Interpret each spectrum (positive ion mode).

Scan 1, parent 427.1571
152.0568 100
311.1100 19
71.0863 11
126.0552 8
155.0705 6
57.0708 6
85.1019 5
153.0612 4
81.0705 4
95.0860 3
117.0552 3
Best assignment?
By mass alone: 155.0705 C8H11O3+, 126.0552 C6H8NO2+, 85.1019 C6H13+. Formula: undetermined. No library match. It comes off at 4.3 min.

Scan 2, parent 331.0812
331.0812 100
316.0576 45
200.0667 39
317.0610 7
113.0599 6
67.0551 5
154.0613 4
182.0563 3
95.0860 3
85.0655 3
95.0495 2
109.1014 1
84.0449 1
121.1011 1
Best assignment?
Tentative composition C17H15O7+. It comes off at 4.3 min.

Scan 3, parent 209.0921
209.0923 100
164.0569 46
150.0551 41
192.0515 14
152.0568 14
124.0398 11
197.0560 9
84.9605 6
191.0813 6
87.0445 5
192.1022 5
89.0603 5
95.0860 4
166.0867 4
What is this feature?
Tentative composition C10H13N2O3+. It comes off at 4.4 min.

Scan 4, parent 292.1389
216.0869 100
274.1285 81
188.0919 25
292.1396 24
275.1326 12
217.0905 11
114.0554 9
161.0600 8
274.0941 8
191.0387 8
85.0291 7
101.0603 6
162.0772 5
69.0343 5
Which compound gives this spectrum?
C12H22NO7+; most likely C12H21NO7 as [M+H]+. No structure assigned. Estimated probability 0.83. It comes off at 4.5 min.
Peak assignments: m/z 69.0343 C4H5O+; m/z 85.0291 C4H5O2+; m/z 101.0603 C5H9O2+; m/z 114.0554 C5H8NO2+; m/z 161.0600 C10H9O2+; m/z 162.0772 C6H12NO4+; m/z 188.0919 C8H14NO4+; m/z 216.0869 C9H14NO5+ (loss of C3H8O2); m/z 274.1285 C12H20NO6+ (loss of H2O); m/z 292.1396 precursor

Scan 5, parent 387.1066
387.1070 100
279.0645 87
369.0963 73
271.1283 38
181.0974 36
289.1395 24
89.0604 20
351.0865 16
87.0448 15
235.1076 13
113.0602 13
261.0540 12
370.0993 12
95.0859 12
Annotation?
Tentative composition C18H20NaO8+. Estimated probability 0.60. It comes off at 4.5 min.
Peak assignments: m/z 87.0448 C4H7O2+; m/z 89.0604 C4H9O2+; m/z 95.0859 C7H11+; m/z 113.0602 C6H9O2+; m/z 279.0645 C15H12NaO4+; m/z 369.0963 C18H18NaO7+ (loss of H2O); m/z 387.1070 precursor

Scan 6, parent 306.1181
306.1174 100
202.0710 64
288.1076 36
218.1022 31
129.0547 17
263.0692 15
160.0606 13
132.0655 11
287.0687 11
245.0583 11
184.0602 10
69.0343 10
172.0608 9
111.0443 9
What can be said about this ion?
Precursor loses H2O to 288.1076, C6H10O4 to 160.0606. By mass alone: 172.0608 C7H10NO4+, 129.0547 C6H9O3+, 111.0443 C6H7O2+. Formula: undetermined. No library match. It comes off at 4.6 min.

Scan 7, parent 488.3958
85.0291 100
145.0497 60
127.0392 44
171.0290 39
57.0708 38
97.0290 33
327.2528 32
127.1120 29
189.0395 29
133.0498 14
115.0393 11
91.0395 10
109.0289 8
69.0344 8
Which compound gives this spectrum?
By mass alone: 133.0498 C5H9O4+, 127.1120 C8H15O+, 127.0392 C6H7O3+, 115.0393 C5H7O3+, 109.0289 C6H5O2+, 97.0290 C5H5O2+, 91.0395 C3H7O3+, 85.0291 C4H5O2+. Formula: undetermined. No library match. It comes off at 4.6 min.

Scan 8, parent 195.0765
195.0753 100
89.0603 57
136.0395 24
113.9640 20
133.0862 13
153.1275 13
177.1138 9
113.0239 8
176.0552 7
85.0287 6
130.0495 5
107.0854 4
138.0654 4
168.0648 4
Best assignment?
By mass alone: 136.0395 C7H6NO2+, 113.0239 C5H5O3+, 89.0603 C4H9O2+, 85.0287 C4H5O2+. Possible markers: 89.0603 (polyethylene glycol unit). Formula: undetermined. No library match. It comes off at 4.6 min.

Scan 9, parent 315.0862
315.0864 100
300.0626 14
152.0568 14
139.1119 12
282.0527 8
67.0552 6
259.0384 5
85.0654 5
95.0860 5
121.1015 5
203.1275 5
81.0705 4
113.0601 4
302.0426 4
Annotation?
By mass alone: 121.1015 C9H13+, 113.0601 C6H9O2+, 95.0860 C7H11+, 85.0654 C5H9O+, 81.0705 C6H9+. Formula: undetermined. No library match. It comes off at 4.7 min.

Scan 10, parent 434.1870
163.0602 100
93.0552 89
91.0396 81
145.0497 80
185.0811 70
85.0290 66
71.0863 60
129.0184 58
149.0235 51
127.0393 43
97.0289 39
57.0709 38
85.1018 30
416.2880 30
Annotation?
C15H32NO13+; most likely C15H28O13 as [M+NH4]+. No structure assigned. Likely class: Glycerolipids. A better scan would help confirm this. Estimated probability 0.88. It comes off at 4.7 min.
Peak assignments: m/z 57.0709 C4H9+; m/z 71.0863 C5H11+; m/z 85.0290 C4H5O2+; m/z 85.1018 C6H13+; m/z 91.0396 C3H7O3+; m/z 93.0552 C3H9O3+; m/z 97.0289 C5H5O2+; m/z 127.0393 C6H7O3+; m/z 129.0184 C5H5O4+; m/z 145.0497 C6H9O4+; m/z 149.0235 C8H5O3+; m/z 163.0602 C6H11O5+; m/z 185.0811 C9H13O4+
Chance of each structure for C15H28O13 [M+NH4]+: OCC(O)COC1OC(COC2OC(CO)C(O)C(O)C2O)C(O)C(O)C1O: 7%; OCC1OC(OCC(O)COC2OC(CO)C(O)C(O)C2O)C(O)C(O)C1O: 4%; 2-(D-glucopyranosyloxy)-3-hydroxypropyl D-galactopyranoside, OCC(COC1OC(CO)C(O)C(O)C1O)OC1OC(CO)C(O)C(O)C1O: 3%; something else: 86%

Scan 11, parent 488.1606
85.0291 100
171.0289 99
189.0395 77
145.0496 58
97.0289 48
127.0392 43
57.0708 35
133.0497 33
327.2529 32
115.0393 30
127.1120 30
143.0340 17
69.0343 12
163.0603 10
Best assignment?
By mass alone: 133.0497 C5H9O4+, 127.1120 C8H15O+, 127.0392 C6H7O3+, 115.0393 C5H7O3+, 97.0289 C5H5O2+, 85.0291 C4H5O2+. Formula: undetermined. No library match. It comes off at 4.7 min.

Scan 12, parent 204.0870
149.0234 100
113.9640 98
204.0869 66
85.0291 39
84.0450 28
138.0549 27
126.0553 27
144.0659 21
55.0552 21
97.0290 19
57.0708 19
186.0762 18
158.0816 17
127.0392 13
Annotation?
The ion is C8H14NO5+. Estimated probability 0.99. It comes off at 4.8 min.
Peak assignments: m/z 55.0552 C4H7+; m/z 57.0708 C4H9+; m/z 84.0450 C4H6NO+; m/z 85.0291 C4H5O2+; m/z 97.0290 C5H5O2+; m/z 126.0553 C6H8NO2+ (loss of C2H6O3); m/z 127.0392 C6H7O3+ (loss of C2H7NO2); m/z 138.0549 C7H8NO2+ (loss of CH6O3); m/z 144.0659 C6H10NO3+ (loss of C2H4O2); m/z 158.0816 C7H12NO3+ (loss of CH2O2); m/z 186.0762 C8H12NO4+ (loss of H2O); m/z 204.0869 precursor

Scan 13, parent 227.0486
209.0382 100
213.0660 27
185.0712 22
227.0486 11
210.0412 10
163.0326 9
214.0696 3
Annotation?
Precursor loses H2O to 209.0382. Ranked ion formulas (unconfirmed): C9H11N2O3S+ 0.80. If right, neutral C9H10N2O3S, [M+H]+. Assuming C9H11N2O3S+: assigned ions: 209.0382 C9H9N2O2S+, 163.0326 C8H7N2S+. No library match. It comes off at 4.8 min.

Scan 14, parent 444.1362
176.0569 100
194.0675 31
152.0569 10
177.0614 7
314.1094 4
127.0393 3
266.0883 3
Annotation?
Formula: undetermined. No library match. It comes off at 4.8 min.

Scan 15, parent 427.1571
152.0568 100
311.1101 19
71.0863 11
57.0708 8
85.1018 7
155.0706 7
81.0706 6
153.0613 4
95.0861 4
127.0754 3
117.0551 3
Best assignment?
By mass alone: 155.0706 C8H11O3+, 85.1018 C6H13+, 81.0706 C6H9+. Formula: undetermined. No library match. It comes off at 4.9 min.

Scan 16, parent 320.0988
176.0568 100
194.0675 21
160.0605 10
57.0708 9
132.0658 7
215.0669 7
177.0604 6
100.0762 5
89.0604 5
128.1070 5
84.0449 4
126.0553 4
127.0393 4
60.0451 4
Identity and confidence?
By mass alone: 132.0658 C5H10NO3+, 100.0762 C5H10NO+, 89.0604 C4H9O2+. Formula: undetermined. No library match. It comes off at 4.9 min.

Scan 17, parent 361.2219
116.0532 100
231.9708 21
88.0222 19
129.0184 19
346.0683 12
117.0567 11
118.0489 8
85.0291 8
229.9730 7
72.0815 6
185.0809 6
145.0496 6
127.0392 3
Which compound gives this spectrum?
Tentative composition C18H33O7+. Some main peaks are unassigned, so the spectrum may be mixed. It comes off at 4.9 min.

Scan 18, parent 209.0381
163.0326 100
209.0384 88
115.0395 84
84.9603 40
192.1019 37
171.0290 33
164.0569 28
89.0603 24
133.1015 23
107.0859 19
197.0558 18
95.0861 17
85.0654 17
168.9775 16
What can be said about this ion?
Precursor loses CH2O2 to 163.0326. By mass alone: 164.0569 C6H6N5O+. Formula: undetermined. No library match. It comes off at 4.9 min.

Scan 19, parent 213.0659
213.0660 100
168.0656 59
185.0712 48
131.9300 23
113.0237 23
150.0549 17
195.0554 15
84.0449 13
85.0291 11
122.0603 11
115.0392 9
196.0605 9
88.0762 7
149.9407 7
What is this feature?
C12H9N2O2+; most likely C12H8N2O2 as [M+H]+. No structure assigned. It comes off at 4.9 min.

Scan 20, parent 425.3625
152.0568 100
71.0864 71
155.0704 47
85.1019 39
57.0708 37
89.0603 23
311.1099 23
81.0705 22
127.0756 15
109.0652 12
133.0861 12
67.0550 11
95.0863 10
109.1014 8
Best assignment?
The ion is C26H49O4+. Estimated probability 1.00. It comes off at 5.0 min.
Peak assignments: m/z 57.0708 C4H9+; m/z 67.0550 C5H7+; m/z 71.0864 C5H11+; m/z 81.0705 C6H9+; m/z 85.1019 C6H13+; m/z 95.0863 C7H11+; m/z 109.0652 C7H9O+; m/z 109.1014 C8H13+; m/z 127.0756 C7H11O2+; m/z 155.0704 C8H11O3+

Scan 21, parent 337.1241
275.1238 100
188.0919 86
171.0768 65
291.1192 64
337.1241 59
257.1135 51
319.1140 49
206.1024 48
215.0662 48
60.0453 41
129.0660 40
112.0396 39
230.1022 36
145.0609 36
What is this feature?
C12H21N2O9+; most likely C12H20N2O9 as [M+H]+. No structure assigned. Estimated probability 0.80. It comes off at 5.0 min.
Peak assignments: m/z 60.0453 C2H6NO+; m/z 112.0396 C5H6NO2+; m/z 129.0660 C5H9N2O2+; m/z 145.0609 C5H9N2O3+; m/z 171.0768 C7H11N2O3+; m/z 188.0919 C8H14NO4+; m/z 206.1024 C8H16NO5+; m/z 215.0662 C8H11N2O5+; m/z 230.1022 C10H16NO5+; m/z 257.1135 C11H17N2O5+ (loss of CH4O4); m/z 275.1238 C11H19N2O6+ (loss of CH2O3); m/z 291.1192 C11H19N2O7+ (loss of CH2O2); m/z 319.1140 C12H19N2O8+ (loss of H2O); m/z 337.1241 precursor

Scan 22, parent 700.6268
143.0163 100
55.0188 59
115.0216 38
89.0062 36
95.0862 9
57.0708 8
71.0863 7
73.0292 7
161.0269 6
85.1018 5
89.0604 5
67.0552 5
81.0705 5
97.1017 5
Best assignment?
By mass alone: 95.0862 C7H11+, 89.0604 C4H9O2+, 85.1018 C6H13+. Formula: undetermined. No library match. It comes off at 5.0 min.

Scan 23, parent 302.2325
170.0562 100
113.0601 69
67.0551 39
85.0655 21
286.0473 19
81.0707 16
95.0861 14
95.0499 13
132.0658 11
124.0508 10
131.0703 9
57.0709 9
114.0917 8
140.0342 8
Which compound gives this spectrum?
Tentative composition C16H32NO4+. This spectrum alone may not be enough to confirm it. Estimated probability 0.83. It comes off at 5.0 min.
Peak assignments: m/z 57.0709 C4H9+; m/z 67.0551 C5H7+; m/z 81.0707 C6H9+; m/z 85.0655 C5H9O+; m/z 95.0499 C6H7O+; m/z 95.0861 C7H11+; m/z 113.0601 C6H9O2+; m/z 131.0703 C6H11O3+

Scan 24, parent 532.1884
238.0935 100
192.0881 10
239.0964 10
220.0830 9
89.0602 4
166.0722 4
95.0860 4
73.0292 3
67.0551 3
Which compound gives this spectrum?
Tentative composition C20H30N5O12+. Estimated probability 0.83. It comes off at 5.0 min.
Peak assignments: m/z 89.0602 C4H9O2+

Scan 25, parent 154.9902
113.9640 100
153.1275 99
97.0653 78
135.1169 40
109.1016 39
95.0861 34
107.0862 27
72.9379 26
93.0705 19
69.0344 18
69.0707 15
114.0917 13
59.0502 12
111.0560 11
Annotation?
Formula: undetermined. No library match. It comes off at 5.0 min.

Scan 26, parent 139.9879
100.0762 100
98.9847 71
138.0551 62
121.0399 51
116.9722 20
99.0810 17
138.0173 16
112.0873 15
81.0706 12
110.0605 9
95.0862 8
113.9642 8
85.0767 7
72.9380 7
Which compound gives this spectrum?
Formula: undetermined. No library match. It comes off at 5.0 min.

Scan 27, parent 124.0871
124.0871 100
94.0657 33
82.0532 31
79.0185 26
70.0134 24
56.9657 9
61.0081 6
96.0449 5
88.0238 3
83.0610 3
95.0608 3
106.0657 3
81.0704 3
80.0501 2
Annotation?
Tentative composition C6H10N3+. This spectrum alone may not be enough to confirm it. It comes off at 5.1 min.

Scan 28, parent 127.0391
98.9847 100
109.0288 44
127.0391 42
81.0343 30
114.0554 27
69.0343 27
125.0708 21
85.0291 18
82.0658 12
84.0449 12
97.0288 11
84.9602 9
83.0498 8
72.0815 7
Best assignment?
Tentative composition C6H7O3+. Possibly formed in the source. It comes off at 5.1 min.

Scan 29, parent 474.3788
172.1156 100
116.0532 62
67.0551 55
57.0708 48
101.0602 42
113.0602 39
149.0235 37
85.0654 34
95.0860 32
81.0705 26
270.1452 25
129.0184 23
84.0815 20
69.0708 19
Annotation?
Tentative composition C26H52NO6+. This spectrum alone may not be enough to confirm it. Estimated probability 0.57. It comes off at 5.1 min.
Peak assignments: m/z 57.0708 C4H9+; m/z 67.0551 C5H7+; m/z 69.0708 C5H9+; m/z 81.0705 C6H9+; m/z 85.0654 C5H9O+; m/z 95.0860 C7H11+; m/z 101.0602 C5H9O2+; m/z 113.0602 C6H9O2+; m/z 129.0184 C5H5O4+; m/z 149.0235 C8H5O3+

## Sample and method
Organism: Streptomyces nojiriensis
Mass spectrometer: Q Exactive HF
Study design: Culture extracts of Streptomyces nojiriensis JCM 3382 were profiled by LC-MS/MS and GNPS molecular networking to detect secondary metabolites such as nojirimycin, tambromycins, setomimycin and linearmycins. The three runs are replicate extracts of one strain with no comparison groups.
Sample metadata: genotype: wild type; genome: CP071139; material: culture extract; strain: JCM 3382
Project: LC-MS/MS analaysis of Streptomyces nojiriensis JCM 3382 for secondary metabolite screening
